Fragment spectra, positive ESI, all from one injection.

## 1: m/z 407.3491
81.0717:7 95.0858:35[C7H11+] 109.1013:17[C8H13+] 111.1181:6[C8H15+] 121.1011:7[C9H13+] 123.0797:100 123.1161:10 124.0828:10 135.1152:7 137.1311:8 141.0898:41 147.1217:6 149.1304:14 151.1447:6 163.1469:13 173.1246:4 175.1465:5 177.1629:4 179.1771:4 189.1662:5 191.1763:25 203.1762:11 205.1944:12 217.1908:9 219.2092:16 375.3544:8 393.3702:35
ID: Tentative composition C24H48NaO3+. This ion alone may not settle the call. RT = 14.6 min

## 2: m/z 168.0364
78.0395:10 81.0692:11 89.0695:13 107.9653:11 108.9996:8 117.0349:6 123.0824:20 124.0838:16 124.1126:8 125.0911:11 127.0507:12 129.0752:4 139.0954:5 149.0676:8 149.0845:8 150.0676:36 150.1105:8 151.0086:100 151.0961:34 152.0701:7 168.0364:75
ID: Precursor loses NH3 to 151.0086. Formula: undetermined. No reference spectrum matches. RT = 14.6 min

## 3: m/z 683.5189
137.1284:7 191.1777:6[C14H23+] 251.0919:8[C13H15O5+] 259.2399:7 264.1555:15 288.1172:19 289.1242:8[C20H17O2+] 289.1365:8 299.2930:8[C19H39O2+] 306.1317:100[C16H20NO5+] 307.1326:17 308.1465:48[C16H22NO5+] 309.1444:13 326.1609:18[C16H24NO6+] 362.1903:29 362.2346:7 363.2023:18 364.2095:14 380.1963:16 381.2055:7 382.2241:20[C20H32NO6+] 409.3802:23[C25H49N2O2+] 410.3890:8 418.2625:6 425.2298:7 470.3122:7[C25H44NO7+] 492.3289:18 494.3394:13
ID: Tentative composition C38H71N2O8+. This ion alone may not settle the call. RT = 14.8 min

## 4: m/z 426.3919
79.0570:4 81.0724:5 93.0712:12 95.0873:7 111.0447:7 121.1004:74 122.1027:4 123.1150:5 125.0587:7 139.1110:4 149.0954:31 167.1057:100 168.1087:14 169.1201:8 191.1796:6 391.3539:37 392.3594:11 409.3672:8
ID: Precursor loses H2O + NH3 to 391.3539. Candidate ion formulas, none certain: C26H52NO3+, score 0.89. If right, neutral C26H51NO3, [M+H]+. Under C26H52NO3+: main product ions: 409.3672 C26H49O3+, 391.3539 C26H47O2+, 191.1796 C14H23+, 169.1201 C10H17O2+, 167.1057 C10H15O2+, 149.0954 C10H13O+, 139.1110 C9H15O+, 125.0587 C7H9O2+, 123.1150 C9H15+, 121.1004 C9H13+, 111.0447 C6H7O2+, 93.0712 C7H9+. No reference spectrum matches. RT = 14.8 min

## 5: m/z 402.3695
81.0715:68[C6H9+] 85.0657:29[C5H9O+] 95.0862:73[C7H11+] 105.0696:28[C8H9+] 107.0853:36[C8H11+] 109.1017:72[C8H13+] 111.1161:35[C8H15+] 119.0854:28[C9H11+] 121.1010:63[C9H13+] 123.1148:59[C9H15+] 133.0988:31 135.1151:77[C10H15+] 137.1314:94[C10H17+] 147.1155:73[C11H15+] 149.1329:100[C11H17+] 150.1346:30 161.1307:87[C12H17+] 163.0734:25 163.1457:49 177.1619:32[C13H21+] 189.1633:24[C14H21+] 191.1786:29[C14H23+] 203.1773:29[C15H23+] 217.1931:69[C16H25+] 385.3457:61[C27H45O+] 386.3450:27[C26H44NO+] 400.3579:51 402.3735:51[C27H48NO+ (precursor)]
ID: Tentative composition C27H48NO+. RT = 15.0 min

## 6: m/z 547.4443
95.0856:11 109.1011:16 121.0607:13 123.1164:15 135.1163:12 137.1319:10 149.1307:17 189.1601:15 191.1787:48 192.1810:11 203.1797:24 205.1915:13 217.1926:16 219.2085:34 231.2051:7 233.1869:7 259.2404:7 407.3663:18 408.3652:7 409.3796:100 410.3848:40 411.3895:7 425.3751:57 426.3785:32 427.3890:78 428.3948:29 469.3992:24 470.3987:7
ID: Precursor loses C6H6 to 469.3992. Candidate ion formulas, none certain: C33H59N2O4+, score 0.14. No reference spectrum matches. RT = 15.0 min

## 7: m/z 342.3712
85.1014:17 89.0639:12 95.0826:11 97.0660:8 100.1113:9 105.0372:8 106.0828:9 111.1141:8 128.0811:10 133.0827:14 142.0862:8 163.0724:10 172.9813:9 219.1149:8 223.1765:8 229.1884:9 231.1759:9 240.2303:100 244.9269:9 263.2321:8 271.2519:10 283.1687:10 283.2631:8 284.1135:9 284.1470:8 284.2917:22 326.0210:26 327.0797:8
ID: Small ions: 100.1113 C6H14N+, 85.1014 C6H13+. Formula: undetermined. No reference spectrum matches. RT = 15.1 min

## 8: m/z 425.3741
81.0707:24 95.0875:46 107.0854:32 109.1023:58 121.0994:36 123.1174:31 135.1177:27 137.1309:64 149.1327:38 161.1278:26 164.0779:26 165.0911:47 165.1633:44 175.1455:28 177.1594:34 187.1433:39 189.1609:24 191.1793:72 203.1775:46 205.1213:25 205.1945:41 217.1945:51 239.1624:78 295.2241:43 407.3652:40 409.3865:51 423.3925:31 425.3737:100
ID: Tentative composition C30H49O+. RT = 15.1 min

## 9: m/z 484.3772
123.1158:4[C9H15+] 137.1325:7[C10H17+] 149.1321:5[C11H17+] 165.0891:6[C10H13O2+] 191.1783:7[C14H23+] 205.1943:5[C15H25+] 207.0999:100[C12H15O3+] 208.1051:15 247.1300:15[C15H19O3+] 275.1613:4[C17H23O3+] 437.3377:4[C30H45O2+] 467.3480:12[C31H47O3+] 468.3506:4 484.3770:12
ID: [M+NH4]+ of C31H46O3; a weak lead is CC(=O)Oc1c(C)c(C)c2c(c1C)CCC(C)(CCC=C(C)CCC=C(C)CCC=C(C)C)O2 or something close to it. Class: Prenol lipids. RT = 15.2 min.
Chance of each structure for C31H46O3 [M+NH4]+: CC(=O)Oc1c(C)c(C)c2c(c1C)CCC(C)(CCC=C(C)CCC=C(C)CCC=C(C)C)O2 (37%) | CC(=O)Oc1c(C)c(C)c(O)c(CC=C(C)CCC=C(C)CCC=C(C)CCC=C(C)C)c1C (5%) | CC(C)=CCCC(C)=CCCC(C)=CCCC1(C)CCc2cc(OC(=O)C(C)C)cc(C)c2O1 (3%) | none of these (55%)

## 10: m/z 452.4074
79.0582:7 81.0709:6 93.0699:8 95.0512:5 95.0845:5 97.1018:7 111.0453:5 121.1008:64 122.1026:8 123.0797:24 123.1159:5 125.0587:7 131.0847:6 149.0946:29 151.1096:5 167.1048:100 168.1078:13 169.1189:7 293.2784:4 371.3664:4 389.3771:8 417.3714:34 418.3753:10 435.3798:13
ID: Precursor loses NH3 to 435.3798, H2O + NH3 to 417.3714. Candidate ion formulas, none certain: C28H54NO3+, score 0.86. Under C28H54NO3+: fragment formulas: 435.3798 C28H51O3+, 417.3714 C28H49O2+, 389.3771 C27H49O+, 371.3664 C27H47+, 167.1048 C10H15O2+, 149.0946 C10H13O+, 131.0847 C10H11+, 125.0587 C7H9O2+, 123.1159 C9H15+, 123.0797 C8H11O+, 121.1008 C9H13+, 111.0453 C6H7O2+, 97.1018 C7H13+, 95.0845 C7H11+, 93.0699 C7H9+, 81.0709 C6H9+. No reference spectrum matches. RT = 15.2 min

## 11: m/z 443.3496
97.1012:4[C7H13+] 147.0428:60[C9H7O2+] 148.0464:5 165.0538:100[C9H9O3+] 166.0560:10 295.2252:6[C18H31O3+] 409.3793:5 427.3847:5 443.3483:10[C29H47O3+ (precursor)]
ID: Tentative composition C29H47O3+. RT = 15.2 min

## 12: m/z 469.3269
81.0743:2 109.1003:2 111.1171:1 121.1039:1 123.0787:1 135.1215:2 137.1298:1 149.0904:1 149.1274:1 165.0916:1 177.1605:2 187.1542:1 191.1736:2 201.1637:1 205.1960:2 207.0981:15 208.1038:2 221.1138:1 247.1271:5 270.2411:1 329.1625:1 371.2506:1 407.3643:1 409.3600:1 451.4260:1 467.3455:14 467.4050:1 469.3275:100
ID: Small ions: 149.0904 C5H13N2O3+, 111.1171 C8H15+. Formula: undetermined. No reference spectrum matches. RT = 15.2 min

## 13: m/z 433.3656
95.0858:5[C7H11+] 107.0494:79[C7H7O+] 108.0524:5 121.1007:18[C9H13+] 149.0952:100[C10H13O+] 150.0976:9 167.1049:20[C10H15O2+]
ID: Tentative composition C28H49O3+. RT = 15.3 min

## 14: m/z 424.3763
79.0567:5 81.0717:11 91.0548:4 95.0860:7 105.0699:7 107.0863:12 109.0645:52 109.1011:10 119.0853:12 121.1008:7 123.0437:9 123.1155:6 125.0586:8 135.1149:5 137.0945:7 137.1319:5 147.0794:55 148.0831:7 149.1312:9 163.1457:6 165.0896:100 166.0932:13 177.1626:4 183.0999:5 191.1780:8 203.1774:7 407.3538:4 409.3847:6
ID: Candidate ion formulas, none certain: C26H50NO3+, score 0.79. Under C26H50NO3+: peaks explained: 407.3538 C26H47O3+, 203.1774 C15H23+, 191.1780 C14H23+, 183.0999 C10H15O3+, 177.1626 C13H21+, 165.0896 C10H13O2+, 149.1312 C11H17+, 147.0794 C10H11O+, 137.1319 C10H17+, 137.0945 C9H13O+, 135.1149 C10H15+, 125.0586 C7H9O2+, 123.1155 C9H15+, 123.0437 C7H7O2+, 121.1008 C9H13+, 119.0853 C9H11+, 109.1011 C8H13+, 109.0645 C7H9O+, 107.0863 C8H11+, 105.0699 C8H9+, 95.0860 C7H11+, 91.0548 C7H7+. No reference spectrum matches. RT = 15.4 min

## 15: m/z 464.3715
145.0260:4 177.0532:82[C10H9O3+] 178.0566:9 195.0641:100[C10H11O4+] 196.0664:10 447.3454:53[C28H47O4+] 448.3485:16
ID: [M+NH4]+ of C28H46O4; a weak lead is octadecyl (E)-3-(4-hydroxy-3-methoxyphenyl)prop-2-enoate, CCCCCCCCCCCCCCCCCCOC(=O)C=Cc1ccc(O)c(OC)c1 or something close to it. Class: Cinnamic acids and derivatives. RT = 15.4 min.
Chance of each structure for C28H46O4 [M+NH4]+: octadecyl (E)-3-(4-hydroxy-3-methoxyphenyl)prop-2-enoate, CCCCCCCCCCCCCCCCCCOC(=O)C=Cc1ccc(O)c(OC)c1 (23%) | COc1cc(C=CC(=O)OCCCCCCCCCCCCCCCC(C)C)ccc1O (8%) | none of these (69%)

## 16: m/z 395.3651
81.0711:7[C6H9+] 95.0857:17[C7H11+] 97.1037:7 107.0874:6 109.1015:19[C8H13+] 121.1010:9[C9H13+] 123.1162:16[C9H15+] 133.1000:9[C10H13+] 135.1151:10[C10H15+] 137.1333:10[C10H17+] 147.1157:13[C11H15+] 149.1309:18[C11H17+] 151.1485:5[C11H19+] 161.1298:14 163.1458:19 175.1460:20[C13H19+] 177.1620:22[C13H21+] 189.1625:18[C14H21+] 191.1788:13[C14H23+] 203.1765:9 205.1942:9[C15H25+] 217.1948:17[C16H25+] 219.2099:13[C16H27+] 231.2081:13[C17H27+] 243.2077:6[C18H27+] 245.2245:9[C18H29+] 271.2404:11[C20H31+] 395.3653:100[C29H47+ (precursor)]
ID: Tentative composition C29H47+. This ion alone may not settle the call. RT = 15.5 min

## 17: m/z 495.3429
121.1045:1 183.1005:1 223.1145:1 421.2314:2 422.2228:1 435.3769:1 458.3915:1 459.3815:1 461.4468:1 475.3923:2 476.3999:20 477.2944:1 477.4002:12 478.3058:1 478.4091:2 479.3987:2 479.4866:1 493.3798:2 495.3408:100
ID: Tentative composition C30H48NaO4+. This ion alone may not settle the call. RT = 15.5 min

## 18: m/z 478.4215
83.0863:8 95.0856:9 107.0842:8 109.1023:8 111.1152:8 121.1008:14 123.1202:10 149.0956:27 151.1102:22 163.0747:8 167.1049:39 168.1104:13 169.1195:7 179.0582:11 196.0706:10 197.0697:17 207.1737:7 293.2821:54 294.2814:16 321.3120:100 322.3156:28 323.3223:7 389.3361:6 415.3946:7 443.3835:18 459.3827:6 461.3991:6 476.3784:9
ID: Precursor loses H2O + NH3 to 443.3835. Small ions: 111.1152 C8H15+, 109.1023 C8H13+, 83.0863 C6H11+. Candidate ion formulas, none certain: C30H56NO3+, score 0.20. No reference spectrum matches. RT = 15.5 min

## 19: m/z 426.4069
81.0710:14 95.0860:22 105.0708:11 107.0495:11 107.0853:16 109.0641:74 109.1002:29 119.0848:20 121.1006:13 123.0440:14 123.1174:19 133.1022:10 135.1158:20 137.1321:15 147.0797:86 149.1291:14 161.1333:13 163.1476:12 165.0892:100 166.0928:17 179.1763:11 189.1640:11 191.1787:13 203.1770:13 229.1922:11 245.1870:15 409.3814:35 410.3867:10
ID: Tentative composition C30H52N+. This ion alone may not settle the call. RT = 15.6 min

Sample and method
Sample origin: Euphorbia milii
MS platform: Maxis II q-TOF
Preparation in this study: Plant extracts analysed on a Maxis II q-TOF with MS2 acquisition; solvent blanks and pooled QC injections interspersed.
Run details: material: stem
Study: Various plant parts
Tags: Euphorbia, LC-MS
